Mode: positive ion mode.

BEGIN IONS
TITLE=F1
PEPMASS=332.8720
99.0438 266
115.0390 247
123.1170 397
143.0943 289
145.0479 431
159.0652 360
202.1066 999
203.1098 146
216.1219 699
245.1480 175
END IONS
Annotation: By mass alone: 123.1170 C9H15+, 115.0390 C5H7O3+. No confident formula. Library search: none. Observed at 3.5 min.

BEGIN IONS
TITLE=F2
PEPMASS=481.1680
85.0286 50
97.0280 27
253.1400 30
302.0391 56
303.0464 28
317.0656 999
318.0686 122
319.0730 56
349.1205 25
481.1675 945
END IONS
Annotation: Best ion formula, uncertain: C21H30NaO11+. A better scan would help confirm this. Observed at 3.6 min.

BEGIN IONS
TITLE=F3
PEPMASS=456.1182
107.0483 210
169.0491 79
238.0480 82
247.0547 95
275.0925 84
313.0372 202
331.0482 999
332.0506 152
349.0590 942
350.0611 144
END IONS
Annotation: No confident formula. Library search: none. Observed at 3.6 min.

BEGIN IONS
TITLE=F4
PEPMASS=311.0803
92.0493 226 C6H6N+ (*c1ccc(N)cc1)
108.0440 392 C6H6NO+
154.0605 102 C6H8N3O2+ (*Nc1cc(OC)nc(OC)n1)
155.0677 84
156.0108 390 C6H6NO2S+ (*S(=O)(=O)c1ccc(N)cc1)
156.0761 999 C6H10N3O2+ (*Nc1cc(OC)nc(OC)n1)
173.0576 78
218.0223 66 C6H8N3O4S+ (*S(=O)(=O)Nc1cc(OC)nc(OC)n1)
245.1024 107 C12H13N4O2+
311.0801 145 C12H15N4O4S+ (precursor)
END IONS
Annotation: Likely Sulfadimethoxine, COc1cc(NS(=O)(=O)c2ccc(N)cc2)nc(OC)n1 (C12H14N4O4S, [M+H]+). Class: Benzene and substituted derivatives. (p = 0.79). Observed at 3.9 min.
Possible structures for C12H14N4O4S [M+H]+ (probability): Sulfadimethoxine, COc1cc(NS(=O)(=O)c2ccc(N)cc2)nc(OC)n1, p=79%; sulphamoprine, COc1cc(OC)nc(NS(=O)(=O)c2ccc(N)cc2)n1, p=9%; Sulfadoxine, COc1ncnc(NS(=O)(=O)c2ccc(N)cc2)c1OC, p=5%; something else, p=7%

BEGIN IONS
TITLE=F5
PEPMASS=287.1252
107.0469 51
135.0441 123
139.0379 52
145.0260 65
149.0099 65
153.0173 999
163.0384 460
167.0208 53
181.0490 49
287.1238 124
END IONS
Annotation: Reads as calcium adduct ion (CaC9H24N2O4Na+). (p = 0.50). Observed at 3.9 min.

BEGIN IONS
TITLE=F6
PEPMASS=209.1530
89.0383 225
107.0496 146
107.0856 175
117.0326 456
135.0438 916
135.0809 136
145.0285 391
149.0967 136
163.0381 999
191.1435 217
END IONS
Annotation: Likely formula C13H20O2 ([M+H]+, ion C13H21O2+). Some main peaks are unassigned, so the spectrum may be mixed. Observed at 4.1 min.

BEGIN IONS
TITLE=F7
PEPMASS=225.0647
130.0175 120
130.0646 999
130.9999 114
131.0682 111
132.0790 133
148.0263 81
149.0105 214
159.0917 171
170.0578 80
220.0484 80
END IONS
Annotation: By mass alone: 130.0646 C9H8N+. Possible markers: 130.0646 (indole methylene). No confident formula. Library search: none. Observed at 4.2 min.

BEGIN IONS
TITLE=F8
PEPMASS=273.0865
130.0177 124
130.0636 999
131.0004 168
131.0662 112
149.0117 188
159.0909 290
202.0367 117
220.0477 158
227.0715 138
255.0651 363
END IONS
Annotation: By mass alone: 159.0909 C10H11N2+. Possible markers: 159.0909 (tryptophan immonium). No confident formula. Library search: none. Observed at 4.2 min.

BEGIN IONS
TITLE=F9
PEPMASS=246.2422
70.0652 39 C4H8N+
88.0753 154 C4H10NO+
98.9753 60
106.0866 103 C4H12NO2+
116.9855 45
149.0130 69
170.9959 46
202.2170 62 C12H28NO+
228.2307 189 C14H30NO+
246.2420 999 C14H32NO2+ (precursor)
END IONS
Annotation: The ion is C14H32NO2+. A better scan would help confirm this. (p = 0.90). Observed at 4.5 min.
Possible structures for C14H28O2 [M+NH4]+ (probability): Myristic acid, CCCCCCCCCCCCCC(=O)O, p=27%; something else, p=73%

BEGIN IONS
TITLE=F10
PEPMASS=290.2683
88.0762 146 C4H10NO+
98.9749 94
116.9864 94
119.0164 75
177.0047 87
200.0441 80
242.2481 999 C15H32NO+
243.2509 153
272.2614 80
290.2686 383 C16H36NO3+ (precursor)
END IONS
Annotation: Best ion formula, uncertain: C16H36NO3+. (p = 0.78). Observed at 5.3 min.

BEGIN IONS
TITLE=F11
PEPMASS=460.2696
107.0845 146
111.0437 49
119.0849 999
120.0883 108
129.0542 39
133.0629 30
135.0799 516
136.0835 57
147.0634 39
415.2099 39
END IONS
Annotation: By mass alone: 119.0849 C9H11+, 107.0845 C8H11+. No confident formula. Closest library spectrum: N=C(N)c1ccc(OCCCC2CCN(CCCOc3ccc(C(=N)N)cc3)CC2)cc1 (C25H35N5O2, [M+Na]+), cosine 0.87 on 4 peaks; too weak to name it. Observed at 5.8 min.

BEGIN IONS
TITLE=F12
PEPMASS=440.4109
98.9764 52
102.0892 88
123.1146 87
283.2637 594 C18H35O2+
284.2637 152
300.2901 121 C18H38NO2+
301.2887 63
340.3216 999 C21H42NO2+
341.3225 245
440.4101 670 C27H54NO3+ (precursor)
END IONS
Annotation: Likely formula C27H53NO3 ([M+H]+, ion C27H54NO3+). A better scan would help confirm this. (p = 0.89). Observed at 7.3 min.
Possible structures for C27H53NO3 [M+H]+ (probability): CCCCCCCCCCCCCCCC(=O)OCCN1C(C)(C)CC(O)CC1(C)C (in silico), p=16%; something else, p=84%

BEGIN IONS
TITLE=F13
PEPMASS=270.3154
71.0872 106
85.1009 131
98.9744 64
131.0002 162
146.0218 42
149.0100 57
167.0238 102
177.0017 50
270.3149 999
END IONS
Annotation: The ion is C18H40N+. Observed at 7.4 min.

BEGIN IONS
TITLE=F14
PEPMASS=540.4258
81.0706 36
102.0913 97 C5H12NO+
123.1159 203 C9H15+
283.2626 340 C18H35O2+
284.2671 56
300.2920 37
340.3204 999 C21H42NO2+
341.3248 279
366.3358 56 C23H44NO2+
540.4246 311 C31H58NO6+ (precursor)
END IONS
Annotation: Likely formula C31H57NO6 ([M+H]+, ion C31H58NO6+). Class: Fatty Acyls. (p = 0.81). Observed at 7.4 min.
Possible structures for C31H57NO6 [M+H]+ (probability): CCCCCCCCCCCCCCCC(=O)OCCN1C(C)(C)CC(OC(=O)CCC(=O)O)CC1(C)C (in silico), p=23%; something else, p=77%

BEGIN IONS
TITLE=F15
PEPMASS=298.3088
102.0901 60 C5H12NO+
238.2538 29
256.2625 494 C16H34NO+
257.2681 104
298.3100 999 C19H40NO+ (precursor)
END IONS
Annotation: Likely formula C19H39NO ([M+H]+, ion C19H40NO+). (p = 0.88). Observed at 8.8 min.

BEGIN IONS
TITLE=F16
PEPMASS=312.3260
88.0757 182 C4H10NO+
310.3112 44
312.3268 999 C20H42NO+ (precursor)
END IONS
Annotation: Likely formula C20H41NO ([M+H]+, ion C20H42NO+). (p = 0.82). Observed at 8.9 min.
Possible structures for C20H41NO [M+H]+ (probability): 4-hexadecylmorpholine, CCCCCCCCCCCCCCCCN1CCOCC1, p=34%; something else, p=66%

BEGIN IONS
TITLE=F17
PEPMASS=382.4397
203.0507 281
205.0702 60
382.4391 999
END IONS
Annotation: Best ion formula, uncertain: C26H56N+. A better scan would help confirm this. Observed at 9.1 min.

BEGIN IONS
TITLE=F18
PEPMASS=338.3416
83.0855 979 C6H11+
95.0858 599 C7H11+
97.1013 854 C7H13+
100.0751 597 C5H10NO+
114.0907 555 C6H12NO+
121.1015 644 C9H13+
125.0962 547 C8H13O+
135.1163 999 C10H15+
149.1325 628 C11H17+
338.3418 873 C22H44NO+ (precursor)
END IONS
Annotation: Likely formula C22H43NO ([M+H]+, ion C22H44NO+). Class: Fatty Acyls. (p = 0.96). Observed at 9.3 min.

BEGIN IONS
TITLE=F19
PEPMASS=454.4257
138.1275 435 C9H16N+
166.1218 381 C10H16NO+
184.1328 537 C10H18NO2+
268.2992 214 C18H38N+
270.3151 999 C18H40N+
271.3178 177
408.4191 295 C27H54NO+
409.4220 93
436.4130 280 C28H54NO2+
437.4147 82
END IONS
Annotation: [M+H]+ of C28H55NO3; a weak lead is 10-(octadecylamino)-10-oxodecanoic acid, CCCCCCCCCCCCCCCCCCNC(=O)CCCCCCCCC(=O)O or something close to it. Class: Fatty Acyls. (p = 0.69). Observed at 9.3 min.
Possible structures for C28H55NO3 [M+H]+ (probability): 10-(octadecylamino)-10-oxodecanoic acid, CCCCCCCCCCCCCCCCCCNC(=O)CCCCCCCCC(=O)O, p=69%; something else, p=31%

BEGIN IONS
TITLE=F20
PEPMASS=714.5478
203.0532 99 C8H11O6+
262.2522 999 C18H32N+
263.2559 256
280.2637 182 C18H34NO+
516.4771 199 C34H62NO2+
517.4791 97
518.4993 78
534.4827 97 C34H64NO3+
535.4908 90
696.5476 77
END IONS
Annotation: Tentatively the lipid HexCer 34:2;O3 (C40H75NO9, [M+H]+). (p = 0.51). Observed at 9.5 min.

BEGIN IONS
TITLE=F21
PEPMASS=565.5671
281.2937 99 C18H37N2+
282.2788 999 C18H36NO+
283.2834 259
299.3054 254 C18H39N2O+
300.3082 70
309.3264 108 C20H41N2+
310.3100 970 C20H40NO+
311.3143 193
327.3374 255 C20H43N2O+
565.5671 100 C36H73N2O2+ (precursor)
END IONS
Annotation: Likely N-[2-(hexadecanoylamino)ethyl]octadecanamide, CCCCCCCCCCCCCCCCCC(=O)NCCNC(=O)CCCCCCCCCCCCCCC or a close isomer (C36H72N2O2, [M+H]+). Class: Fatty Acyls. (p = 0.73). Observed at 9.8 min.
Possible structures for C36H72N2O2 [M+H]+ (probability): N-[2-(hexadecanoylamino)ethyl]octadecanamide, CCCCCCCCCCCCCCCCCC(=O)NCCNC(=O)CCCCCCCCCCCCCCC, p=73%; something else, p=27%

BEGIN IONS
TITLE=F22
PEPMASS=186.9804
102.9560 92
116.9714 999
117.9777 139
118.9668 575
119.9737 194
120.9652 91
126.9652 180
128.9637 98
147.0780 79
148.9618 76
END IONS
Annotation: Likely inorganic or metal-containing ion. (p = 0.80). Observed at 10.2 min.

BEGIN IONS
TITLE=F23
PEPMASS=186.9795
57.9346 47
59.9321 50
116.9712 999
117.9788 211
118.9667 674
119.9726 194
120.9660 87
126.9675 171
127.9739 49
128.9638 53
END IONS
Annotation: Likely inorganic or metal-containing ion. (p = 0.80). Observed at 10.6 min.

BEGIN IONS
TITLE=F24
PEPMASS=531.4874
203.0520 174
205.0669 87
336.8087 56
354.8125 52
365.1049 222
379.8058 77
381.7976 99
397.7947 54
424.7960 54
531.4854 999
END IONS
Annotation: Best ion formula, uncertain: C32H64N2NaO2+. Another ion of the same compound would help confirm this. Observed at 10.7 min.

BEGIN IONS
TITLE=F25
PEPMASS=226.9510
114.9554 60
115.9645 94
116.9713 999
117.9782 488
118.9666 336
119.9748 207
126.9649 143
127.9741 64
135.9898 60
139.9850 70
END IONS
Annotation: Likely inorganic or metal-containing ion. (p = 0.80). Observed at 10.9 min.

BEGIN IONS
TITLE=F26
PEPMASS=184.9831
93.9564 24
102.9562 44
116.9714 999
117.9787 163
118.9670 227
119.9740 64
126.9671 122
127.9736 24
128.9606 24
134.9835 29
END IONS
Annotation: Likely inorganic or metal-containing ion. (p = 0.80). Observed at 10.9 min.

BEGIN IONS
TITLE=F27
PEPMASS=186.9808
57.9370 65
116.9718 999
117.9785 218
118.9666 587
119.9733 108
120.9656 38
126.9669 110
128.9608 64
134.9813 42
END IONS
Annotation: Likely inorganic or metal-containing ion. (p = 0.80). Observed at 11.2 min.

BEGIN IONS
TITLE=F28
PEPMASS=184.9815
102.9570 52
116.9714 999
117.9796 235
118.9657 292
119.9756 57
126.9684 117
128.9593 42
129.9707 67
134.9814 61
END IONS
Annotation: Likely inorganic or metal-containing ion. (p = 0.80). Observed at 11.4 min.

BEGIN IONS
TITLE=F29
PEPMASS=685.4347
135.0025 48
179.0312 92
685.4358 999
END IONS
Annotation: Best ion formula, uncertain: C42H63NaO4P+. Another ion of the same compound would help confirm this. Observed at 11.4 min.

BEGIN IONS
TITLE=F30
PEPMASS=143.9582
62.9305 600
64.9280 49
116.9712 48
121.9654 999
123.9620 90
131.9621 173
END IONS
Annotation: Likely inorganic or metal-containing ion. (p = 0.80). Observed at 11.5 min.

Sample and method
Sample origin: Malus domestica
Acquired on: maXis
Sample metadata: extract: ethanol-water (9:1); material: apple cider; method: maXis Impact HD, C18, positive; strain: Fuji
Tags: apple cider
MassIVE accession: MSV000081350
